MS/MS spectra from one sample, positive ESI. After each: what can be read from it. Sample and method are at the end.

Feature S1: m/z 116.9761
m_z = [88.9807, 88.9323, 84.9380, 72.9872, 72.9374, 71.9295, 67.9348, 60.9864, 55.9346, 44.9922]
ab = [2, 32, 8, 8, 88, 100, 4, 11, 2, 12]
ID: Reads as inorganic or metal-containing ion. Estimated probability 0.80.

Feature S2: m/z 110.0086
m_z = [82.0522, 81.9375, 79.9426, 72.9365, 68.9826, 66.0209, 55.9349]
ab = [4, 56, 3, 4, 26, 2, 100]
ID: Reads as inorganic or metal-containing ion. Estimated probability 0.80.

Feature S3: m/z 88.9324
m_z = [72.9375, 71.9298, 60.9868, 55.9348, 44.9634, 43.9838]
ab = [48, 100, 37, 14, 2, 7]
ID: Reads as inorganic or metal-containing ion. Estimated probability 0.80.

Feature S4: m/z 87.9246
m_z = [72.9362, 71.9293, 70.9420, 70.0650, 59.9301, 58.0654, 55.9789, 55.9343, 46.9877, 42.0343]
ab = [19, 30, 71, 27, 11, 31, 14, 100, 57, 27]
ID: Reads as inorganic or metal-containing ion. Estimated probability 0.80.

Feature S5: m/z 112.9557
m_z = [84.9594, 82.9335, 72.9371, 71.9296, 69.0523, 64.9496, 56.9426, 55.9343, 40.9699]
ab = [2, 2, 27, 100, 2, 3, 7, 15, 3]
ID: Reads as inorganic or metal-containing ion. Estimated probability 0.80.

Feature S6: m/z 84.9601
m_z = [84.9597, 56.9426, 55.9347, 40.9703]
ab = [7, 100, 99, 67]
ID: Reads as inorganic or metal-containing ion. Estimated probability 0.80.

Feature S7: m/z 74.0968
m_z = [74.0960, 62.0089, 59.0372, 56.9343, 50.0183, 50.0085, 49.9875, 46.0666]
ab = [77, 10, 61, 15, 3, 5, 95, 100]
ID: Ion formula C4H12N+; adduct and structure open. Possibly formed in the source.

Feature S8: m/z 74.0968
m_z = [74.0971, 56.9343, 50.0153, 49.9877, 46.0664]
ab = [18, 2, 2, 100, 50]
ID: Mass differences fit C2H4 to 46.0664. Ion formula C4H12N+; adduct and structure open. Possibly formed in the source.

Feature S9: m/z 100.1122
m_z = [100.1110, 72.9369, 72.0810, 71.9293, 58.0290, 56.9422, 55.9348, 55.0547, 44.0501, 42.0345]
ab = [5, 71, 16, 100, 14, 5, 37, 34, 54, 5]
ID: Mass differences fit C2H4 to 72.0810, C2H7N to 55.0547, C4H8 to 44.0501. Fragments: 55.0547 C4H7+, 44.0501 C2H6N+. Ion C6H14N+, likely [M+H]+ of C6H13N; structure open. Much of the strong signal is not assigned to this ion.

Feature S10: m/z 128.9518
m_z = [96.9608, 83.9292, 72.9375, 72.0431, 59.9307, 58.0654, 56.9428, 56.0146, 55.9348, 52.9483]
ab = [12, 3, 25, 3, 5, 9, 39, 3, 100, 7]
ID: Reads as inorganic or metal-containing ion. Estimated probability 0.80.

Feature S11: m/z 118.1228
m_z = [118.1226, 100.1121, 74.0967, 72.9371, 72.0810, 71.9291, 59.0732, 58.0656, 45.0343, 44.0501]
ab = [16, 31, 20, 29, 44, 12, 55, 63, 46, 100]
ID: Mass differences fit H2O to 100.1121, C2H6O to 72.0810. [M+H]+ of C6H15NO, probably N,N-Diethylethanolamine, CCN(CC)CCO. Estimated probability 0.79.
Possible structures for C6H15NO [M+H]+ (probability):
- 0.79 N,N-Diethylethanolamine, CCN(CC)CCO
- 0.21 not listed

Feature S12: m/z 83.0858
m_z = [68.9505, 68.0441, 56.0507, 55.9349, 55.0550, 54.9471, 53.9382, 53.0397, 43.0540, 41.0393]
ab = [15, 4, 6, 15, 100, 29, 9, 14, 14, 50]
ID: Mass differences fit C2H4 to 55.0550, C3H6 to 41.0393. Best ion formula, uncertain: C6H11+. This spectrum alone may not be enough to confirm it. Estimated probability 0.76.

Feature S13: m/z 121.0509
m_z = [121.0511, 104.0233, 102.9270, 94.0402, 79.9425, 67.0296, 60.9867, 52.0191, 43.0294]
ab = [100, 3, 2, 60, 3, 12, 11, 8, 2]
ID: Mass differences fit HCN to 94.0402. [M+H]+ of C5H4N4, probably Purine, c1ncc2nc[nH]c2n1. Estimated probability 0.80.
Possible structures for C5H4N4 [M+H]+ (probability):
- 0.80 Purine, c1ncc2nc[nH]c2n1
- 0.04 4-aminopyrimidine-5-carbonitrile, N#Cc1cncnc1N
- 0.03 1H-pyrrolo[2,3-d]imidazol-5-imine, N=C1C=c2[nH]cnc2=N1
- 0.13 not listed

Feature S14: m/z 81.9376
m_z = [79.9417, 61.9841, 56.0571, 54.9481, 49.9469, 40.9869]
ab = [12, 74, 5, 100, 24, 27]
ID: Reads as inorganic or metal-containing ion. Estimated probability 0.65.

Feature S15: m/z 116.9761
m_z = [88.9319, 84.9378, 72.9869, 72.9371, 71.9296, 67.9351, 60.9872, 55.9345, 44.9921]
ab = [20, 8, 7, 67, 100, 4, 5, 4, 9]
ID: Reads as inorganic or metal-containing ion. Estimated probability 0.80.

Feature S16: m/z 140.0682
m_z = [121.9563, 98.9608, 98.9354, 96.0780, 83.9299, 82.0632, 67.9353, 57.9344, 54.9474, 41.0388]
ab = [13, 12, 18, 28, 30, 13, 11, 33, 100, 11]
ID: Reads as inorganic or metal-containing ion. Estimated probability 0.80.

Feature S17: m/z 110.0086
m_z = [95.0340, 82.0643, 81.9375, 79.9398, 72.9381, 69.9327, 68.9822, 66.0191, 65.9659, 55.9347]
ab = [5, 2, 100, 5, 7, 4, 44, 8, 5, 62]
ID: Reads as inorganic or metal-containing ion. Estimated probability 0.80.

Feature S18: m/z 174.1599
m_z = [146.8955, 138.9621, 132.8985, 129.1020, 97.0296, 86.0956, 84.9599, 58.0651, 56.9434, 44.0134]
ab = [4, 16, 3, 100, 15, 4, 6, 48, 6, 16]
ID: Mass differences fit C2H7N to 129.1020. Best ion formula, uncertain: C8H20N3O+. Estimated probability 0.69.

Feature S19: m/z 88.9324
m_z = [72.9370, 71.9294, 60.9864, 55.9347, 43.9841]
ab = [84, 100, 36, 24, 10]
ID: Reads as inorganic or metal-containing ion. Estimated probability 0.80.

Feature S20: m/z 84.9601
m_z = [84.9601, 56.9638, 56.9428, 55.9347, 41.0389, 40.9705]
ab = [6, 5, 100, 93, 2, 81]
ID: Reads as inorganic or metal-containing ion. Estimated probability 0.80.

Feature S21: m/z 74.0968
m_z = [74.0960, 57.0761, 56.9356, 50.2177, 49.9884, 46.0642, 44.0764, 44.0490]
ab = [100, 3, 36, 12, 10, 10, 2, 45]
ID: Ion formula C4H12N+; adduct and structure open. Possibly formed in the source.

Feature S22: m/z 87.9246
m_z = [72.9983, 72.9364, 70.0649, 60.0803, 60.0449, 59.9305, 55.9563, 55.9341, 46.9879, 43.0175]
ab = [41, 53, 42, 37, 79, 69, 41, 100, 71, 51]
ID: Reads as inorganic or metal-containing ion. This scan alone may not settle the call. Estimated probability 0.78.

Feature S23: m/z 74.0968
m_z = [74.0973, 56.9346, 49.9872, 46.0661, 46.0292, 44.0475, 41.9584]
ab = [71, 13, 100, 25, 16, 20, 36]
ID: Mass differences fit C2H4 to 46.0661. Ion formula C4H12N+; adduct and structure open. Possibly formed in the source. Much of the strong signal is not assigned to this ion.

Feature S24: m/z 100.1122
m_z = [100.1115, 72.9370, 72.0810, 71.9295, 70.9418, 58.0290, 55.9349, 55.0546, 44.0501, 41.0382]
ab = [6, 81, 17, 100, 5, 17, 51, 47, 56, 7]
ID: Mass differences fit C2H4 to 72.0810, C2H7N to 55.0546, C4H8 to 44.0501. Ion C6H14N+, likely [M+H]+ of C6H13N; structure open. Much of the strong signal is not assigned to this ion.

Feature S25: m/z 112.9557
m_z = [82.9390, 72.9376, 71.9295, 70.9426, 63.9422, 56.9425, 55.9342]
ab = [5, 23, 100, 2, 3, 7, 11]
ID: Reads as inorganic or metal-containing ion. Estimated probability 0.80.

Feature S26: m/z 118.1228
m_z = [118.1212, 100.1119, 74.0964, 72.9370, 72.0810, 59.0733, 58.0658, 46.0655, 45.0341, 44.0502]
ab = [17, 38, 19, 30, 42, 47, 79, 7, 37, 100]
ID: Mass differences fit H2O to 100.1119, C2H6O to 72.0810. [M+H]+ of C6H15NO, probably N,N-Diethylethanolamine, CCN(CC)CCO. Estimated probability 0.79.
Possible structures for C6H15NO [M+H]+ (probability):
- 0.79 N,N-Diethylethanolamine, CCN(CC)CCO
- 0.21 not listed

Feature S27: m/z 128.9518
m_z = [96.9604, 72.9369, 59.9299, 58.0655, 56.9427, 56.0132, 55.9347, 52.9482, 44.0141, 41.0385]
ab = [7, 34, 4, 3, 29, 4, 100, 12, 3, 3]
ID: Reads as inorganic or metal-containing ion. Estimated probability 0.80.

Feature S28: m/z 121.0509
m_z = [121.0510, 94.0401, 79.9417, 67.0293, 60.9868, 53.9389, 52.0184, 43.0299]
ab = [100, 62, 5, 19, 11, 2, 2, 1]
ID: Mass differences fit HCN to 94.0401. [M+H]+ of C5H4N4, probably Purine, c1ncc2nc[nH]c2n1. Class: Diazines. Estimated probability 0.80.
Possible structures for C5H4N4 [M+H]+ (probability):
- 0.80 Purine, c1ncc2nc[nH]c2n1
- 0.04 4-aminopyrimidine-5-carbonitrile, N#Cc1cncnc1N
- 0.03 1H-pyrrolo[2,3-d]imidazol-5-imine, N=C1C=c2[nH]cnc2=N1
- 0.13 not listed

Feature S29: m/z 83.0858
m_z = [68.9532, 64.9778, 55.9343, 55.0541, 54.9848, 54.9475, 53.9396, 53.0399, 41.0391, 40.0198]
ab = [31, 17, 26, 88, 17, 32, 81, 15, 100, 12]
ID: Mass differences fit C2H4 to 55.0541, C3H6 to 41.0391. Best ion formula, uncertain: C6H11+. This spectrum alone may not be enough to confirm it.

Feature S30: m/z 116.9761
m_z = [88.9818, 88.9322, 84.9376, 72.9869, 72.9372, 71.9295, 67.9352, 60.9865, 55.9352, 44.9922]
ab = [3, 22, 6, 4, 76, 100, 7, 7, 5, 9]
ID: Reads as inorganic or metal-containing ion. Estimated probability 0.80.

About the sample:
Sample origin: Homo sapiens
Acquired on: 6545 Q-TOF LC/MS
This injection: dose: 05 uL injection
Dataset: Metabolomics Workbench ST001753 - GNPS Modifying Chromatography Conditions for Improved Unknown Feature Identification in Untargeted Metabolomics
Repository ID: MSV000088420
